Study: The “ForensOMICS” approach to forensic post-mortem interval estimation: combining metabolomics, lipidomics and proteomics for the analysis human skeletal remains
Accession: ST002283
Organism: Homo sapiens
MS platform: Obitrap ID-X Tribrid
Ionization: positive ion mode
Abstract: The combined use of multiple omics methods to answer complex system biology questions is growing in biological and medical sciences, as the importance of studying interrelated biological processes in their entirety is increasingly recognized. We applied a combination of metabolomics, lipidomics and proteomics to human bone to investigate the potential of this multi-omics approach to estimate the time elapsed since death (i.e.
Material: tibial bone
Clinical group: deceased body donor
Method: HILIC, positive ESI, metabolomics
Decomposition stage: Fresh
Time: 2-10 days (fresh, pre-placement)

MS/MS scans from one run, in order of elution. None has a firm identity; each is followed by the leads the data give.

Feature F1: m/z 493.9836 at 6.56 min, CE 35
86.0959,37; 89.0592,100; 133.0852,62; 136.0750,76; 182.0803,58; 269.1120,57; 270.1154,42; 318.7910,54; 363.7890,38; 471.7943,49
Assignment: No annotation. The spectrum may be mixed.

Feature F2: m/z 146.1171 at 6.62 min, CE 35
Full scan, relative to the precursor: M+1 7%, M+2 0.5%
58.0648,2; 60.0804,48 (C3H10N+); 86.0595,1; 87.0436,100 (C4H7O2+); 146.1169,63 (C7H16NO2+ precursor)
Assignment: [M]+ of C7H16NO2; best candidate, uncertain: Deoxycarnitine, C[N+](C)(C)CCCC(=O)O. (p = 0.67).
Ranked candidates for C7H16NO2 [M]+: Deoxycarnitine, C[N+](C)(C)CCCC(=O)O: 67%; Acetylcholine, CC(=O)OCC[N+](C)(C)C: 16%; something else: 17%

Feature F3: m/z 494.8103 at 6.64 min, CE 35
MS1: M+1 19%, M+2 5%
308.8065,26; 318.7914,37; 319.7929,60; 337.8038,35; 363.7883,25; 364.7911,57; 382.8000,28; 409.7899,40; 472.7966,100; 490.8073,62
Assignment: Reads as inorganic or metal-containing ion. (p = 0.80)

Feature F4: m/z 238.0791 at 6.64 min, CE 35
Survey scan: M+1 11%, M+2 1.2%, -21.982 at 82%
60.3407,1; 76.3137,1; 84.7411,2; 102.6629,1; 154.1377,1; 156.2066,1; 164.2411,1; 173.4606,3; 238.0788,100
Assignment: Ion formula C8H13N3NaO4+; adduct and structure open. This ion alone may not settle the call.

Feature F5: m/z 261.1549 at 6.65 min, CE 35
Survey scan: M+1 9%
58.0594,7; 68.0491,16 (C4H6N+); 78.1105,7; 86.0597,10 (C4H8NO+); 114.0544,100 (C5H8NO2+); 142.0492,64 (C6H8NO3+); 171.0757,26 (C7H11N2O3+); 198.0866,17 (C8H12N3O3+); 199.0707,62; 216.0973,22 (C8H14N3O4+)
Assignment: Tentative composition C10H21N4O4+. Likely class: Carboxylic acids and derivatives. (p = 0.88)

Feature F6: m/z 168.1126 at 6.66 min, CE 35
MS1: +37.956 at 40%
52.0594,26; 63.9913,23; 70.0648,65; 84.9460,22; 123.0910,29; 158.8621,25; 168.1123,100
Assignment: Tentative composition C8H14N3O+.

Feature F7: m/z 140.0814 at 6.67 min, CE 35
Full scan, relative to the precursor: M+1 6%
57.9345,15; 58.0648,5 (C3H8N+); 80.0490,4 (C5H6N+); 83.0599,4 (C4H7N2+); 96.0551,37 (C4H6N3+); 97.0629,7; 98.0707,15 (C4H8N3+); 116.9712,15; 122.0707,6 (C6H8N3+); 140.0812,100 (C6H10N3O+ precursor)
Assignment: Ion C6H10N3O+, likely [M+H]+ of C6H9N3O; structure open. (p = 0.86).
Ranked candidates for C6H9N3O [M+H]+: 1-(2-amino-1H-imidazol-5-yl)propan-2-one, CC(=O)Cc1cnc(N)[nH]1: 21%; something else: 79%

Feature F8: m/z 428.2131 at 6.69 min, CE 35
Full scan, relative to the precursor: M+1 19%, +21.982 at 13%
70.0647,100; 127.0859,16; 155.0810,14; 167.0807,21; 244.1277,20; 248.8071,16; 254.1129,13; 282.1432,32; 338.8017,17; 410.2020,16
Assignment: Mass differences fit H2O to 410.2020.

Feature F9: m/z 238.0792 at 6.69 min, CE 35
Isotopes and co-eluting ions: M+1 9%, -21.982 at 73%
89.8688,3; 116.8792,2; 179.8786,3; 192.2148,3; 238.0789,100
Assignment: Ion formula C8H13N3NaO4+; adduct and structure open. This ion alone may not settle the call.

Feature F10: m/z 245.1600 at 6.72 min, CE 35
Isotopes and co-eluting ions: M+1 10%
59.0296,2; 60.0662,2; 85.0392,100 (C3H5N2O+); 120.8346,2; 185.1278,3
Assignment: Tentative composition C10H21N4O3+. (p = 0.83)

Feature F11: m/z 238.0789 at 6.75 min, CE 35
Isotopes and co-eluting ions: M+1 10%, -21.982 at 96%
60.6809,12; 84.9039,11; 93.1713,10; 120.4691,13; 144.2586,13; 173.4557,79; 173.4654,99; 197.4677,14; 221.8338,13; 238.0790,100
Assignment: Ion formula C8H13N3NaO4+; adduct and structure open. This ion alone may not settle the call. Much of the strong signal is not assigned to this ion.

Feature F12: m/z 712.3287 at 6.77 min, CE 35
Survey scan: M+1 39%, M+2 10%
89.0599,7; 136.0761,100; 193.0980,9; 223.1086,14 (C14H13N3+•); 312.1570,7 (C19H22NO3+); 429.2152,11 (C27H29N2O3+); 447.2266,11 (C27H31N2O4+); 457.2111,12 (C28H29N2O4+); 475.2215,14 (C28H31N2O5+); 532.2430,65
Assignment: Ion C34H46N7O10+, likely [M+H]+ of C34H45N7O10; structure open. (p = 0.86).
Ranked candidates for C34H45N7O10 [M+H]+: CC(C)CC(NC(=O)C1CCC(=O)N1)C(=O)NC(CO)C(=O)NC(Cc1ccc(O)cc1)C(=O)NCC(=O)NC(Cc1ccc(O)cc1)C(N)=O (in silico): 11%; CCC(C)C(NC(=O)C1CCC(=O)N1)C(=O)NC(CO)C(=O)NC(Cc1ccc(O)cc1)C(=O)NCC(=O)NC(Cc1ccc(O)cc1)C(N)=O (in silico): 3%; something else: 86%

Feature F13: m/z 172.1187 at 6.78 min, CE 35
70.0647,100 (C4H8N+); 72.0442,2; 79.9225,1; 112.0864,21 (C5H10N3+); 172.1187,4 (C6H14N5O+ precursor)
Assignment: Ion C6H14N5O+, likely [M+H]+ of C6H13N5O; structure open. (p = 0.87)

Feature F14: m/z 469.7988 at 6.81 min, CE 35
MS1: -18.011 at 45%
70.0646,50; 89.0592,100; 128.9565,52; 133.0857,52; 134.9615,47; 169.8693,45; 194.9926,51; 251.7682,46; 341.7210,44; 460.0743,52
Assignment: Reads as inorganic or metal-containing ion. A better scan would help confirm this. (p = 0.78)

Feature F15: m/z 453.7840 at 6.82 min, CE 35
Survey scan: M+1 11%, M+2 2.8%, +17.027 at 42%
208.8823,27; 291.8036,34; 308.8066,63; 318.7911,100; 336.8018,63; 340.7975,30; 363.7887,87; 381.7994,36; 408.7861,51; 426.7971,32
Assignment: Reads as inorganic or metal-containing ion. (p = 0.80)

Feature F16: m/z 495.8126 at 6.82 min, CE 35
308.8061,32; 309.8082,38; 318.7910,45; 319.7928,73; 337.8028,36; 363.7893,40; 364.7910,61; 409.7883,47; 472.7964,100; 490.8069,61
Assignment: Reads as inorganic or metal-containing ion. (p = 0.80) The spectrum may be mixed.

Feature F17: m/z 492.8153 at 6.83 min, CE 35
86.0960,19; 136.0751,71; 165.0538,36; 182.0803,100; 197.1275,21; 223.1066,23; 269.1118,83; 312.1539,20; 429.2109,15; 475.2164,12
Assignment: Reads as inorganic or metal-containing ion. A better scan would help confirm this. (p = 0.78) The spectrum may be mixed.

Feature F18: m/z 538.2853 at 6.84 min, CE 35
89.0592,44 (C4H9O2+); 133.0853,36 (C6H13O3+); 136.0750,50 (C8H10NO+); 165.0538,20 (C9H9O3+); 182.0804,81 (C9H12NO3+); 197.1277,18 (C10H17N2O2+); 223.1070,18 (C11H15N2O3+); 269.1121,100 (C12H17N2O5+); 312.1538,24 (C14H22N3O5+); 493.2273,22 (C23H33N4O8+)
Assignment: Ion C25H40N5O8+, likely [M+NH4]+ of C25H36N4O8; structure open. (p = 0.83) The spectrum may be mixed.

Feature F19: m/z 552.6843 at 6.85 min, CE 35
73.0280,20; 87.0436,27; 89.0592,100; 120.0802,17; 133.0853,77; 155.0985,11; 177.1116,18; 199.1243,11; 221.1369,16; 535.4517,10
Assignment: No annotation.

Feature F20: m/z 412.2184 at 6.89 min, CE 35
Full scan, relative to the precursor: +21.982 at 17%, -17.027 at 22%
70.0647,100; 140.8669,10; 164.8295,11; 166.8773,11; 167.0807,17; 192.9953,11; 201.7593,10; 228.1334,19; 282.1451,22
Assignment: Unknown.

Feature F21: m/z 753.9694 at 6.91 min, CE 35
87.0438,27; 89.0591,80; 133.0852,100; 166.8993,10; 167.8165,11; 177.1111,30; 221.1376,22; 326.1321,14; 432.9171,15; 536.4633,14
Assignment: Unassigned. The spectrum may be mixed.

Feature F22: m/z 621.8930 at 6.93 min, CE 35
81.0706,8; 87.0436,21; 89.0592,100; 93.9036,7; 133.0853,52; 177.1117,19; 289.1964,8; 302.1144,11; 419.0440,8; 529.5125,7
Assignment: Unassigned. The spectrum may be mixed.

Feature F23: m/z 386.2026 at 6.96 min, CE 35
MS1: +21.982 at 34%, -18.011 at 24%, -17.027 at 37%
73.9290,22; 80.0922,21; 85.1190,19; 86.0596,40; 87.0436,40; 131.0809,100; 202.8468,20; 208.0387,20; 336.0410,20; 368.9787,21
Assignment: No annotation.

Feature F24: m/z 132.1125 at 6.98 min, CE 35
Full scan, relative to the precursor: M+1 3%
55.0539,100 (C4H7+); 60.0552,39; 68.0489,6 (C4H6N+); 69.0695,12; 72.0803,9 (C4H10N+); 73.0643,48 (C4H9O+); 86.0959,17; 90.0908,39 (C4H12NO+); 114.0908,11; 132.1125,90 (C5H14N3O+ precursor)
Assignment: [M+H]+ of C5H13N3O; best candidate, uncertain: 4-Guanidino-1-butanol, N=C(N)NCCCCO. Likely class: Organonitrogen compounds. (p = 0.67).
Ranked candidates for C5H13N3O [M+H]+: 4-Guanidino-1-butanol, N=C(N)NCCCCO: 67%; something else: 33%

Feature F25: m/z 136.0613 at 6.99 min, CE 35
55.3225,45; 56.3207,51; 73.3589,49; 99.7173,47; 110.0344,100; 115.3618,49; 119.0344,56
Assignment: Ion formula C5H6N5+; adduct and structure open. A better scan would help confirm this. Much of the strong signal is not assigned to this ion.

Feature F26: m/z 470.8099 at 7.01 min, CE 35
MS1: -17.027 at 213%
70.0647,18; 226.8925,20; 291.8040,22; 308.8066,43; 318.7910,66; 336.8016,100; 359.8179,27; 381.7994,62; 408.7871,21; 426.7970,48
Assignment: Reads as inorganic or metal-containing ion. (p = 0.80)

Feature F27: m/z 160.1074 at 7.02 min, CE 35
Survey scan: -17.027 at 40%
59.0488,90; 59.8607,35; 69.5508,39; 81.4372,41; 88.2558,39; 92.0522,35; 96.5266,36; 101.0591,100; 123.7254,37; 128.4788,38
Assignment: Ion C6H14N3O2+, likely [M+H]+ of C6H13N3O2; structure open. Much of the strong signal is not assigned to this ion.

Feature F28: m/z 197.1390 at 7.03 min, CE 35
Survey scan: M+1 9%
70.0647,100 (C4H8N+); 81.9220,1; 84.0439,1; 112.0864,20 (C5H10N3+); 179.1170,1; 197.1387,4 (C9H17N4O+ precursor)
Assignment: Ion C9H17N4O+, likely [M+H]+ of C9H16N4O; structure open. (p = 0.83)

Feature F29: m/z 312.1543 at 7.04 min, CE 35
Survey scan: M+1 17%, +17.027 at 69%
84.0439,71 (C4H6NO+); 86.0959,100 (C5H12N+); 86.0985,25; 88.0389,37 (C3H6NO2+); 281.8825,24; 312.1544,28 (C14H22N3O5+ precursor)
Assignment: Tentative composition C14H22N3O5+. (p = 0.88)

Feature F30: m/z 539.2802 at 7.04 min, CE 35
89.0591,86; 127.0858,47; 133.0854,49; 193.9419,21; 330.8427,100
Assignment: Not annotated. The spectrum may be mixed.

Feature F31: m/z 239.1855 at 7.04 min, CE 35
62.0312,4; 75.0126,6; 89.0592,36; 113.0703,52 (C5H9N2O+); 124.8629,5; 131.9366,6; 133.0851,9; 155.1171,71 (C8H15N2O+); 239.1856,100 (C12H23N4O+ precursor)
Assignment: Tentative composition C12H23N4O+. A better scan would help confirm this. (p = 0.76) The spectrum may be mixed.

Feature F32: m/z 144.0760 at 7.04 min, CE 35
56.0491,25 (C3H6N+); 72.0440,10 (C3H6NO+); 74.0596,93 (C3H8NO+); 92.9367,7; 114.0655,100 (C4H8N3O+); 116.0811,16 (C4H10N3O+); 116.9714,19; 126.0654,13 (C5H8N3O+); 144.0760,45 (C5H10N3O2+ precursor)
Assignment: Ion C5H10N3O2+, likely [M+H]+ of C5H9N3O2; structure open. (p = 0.89)

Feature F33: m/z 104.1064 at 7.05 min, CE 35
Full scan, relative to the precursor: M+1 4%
55.0478,2; 58.0648,17 (C3H8N+); 59.0727,3; 60.0804,56 (C3H10N+); 104.1064,100 (C5H14NO+ precursor)
Assignment: [M]+ of C5H14NO; best candidate, uncertain: Choline, C[N+](C)(C)CCO. Likely class: Organonitrogen compounds. (p = 0.58).
Ranked candidates for C5H14NO [M]+: Choline, C[N+](C)(C)CCO: 58%; something else: 42%

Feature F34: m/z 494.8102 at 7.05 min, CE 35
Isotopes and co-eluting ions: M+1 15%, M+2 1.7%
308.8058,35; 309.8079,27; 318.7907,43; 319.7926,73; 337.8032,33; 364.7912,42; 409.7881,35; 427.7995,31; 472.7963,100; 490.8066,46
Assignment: Reads as inorganic or metal-containing ion. (p = 0.80)
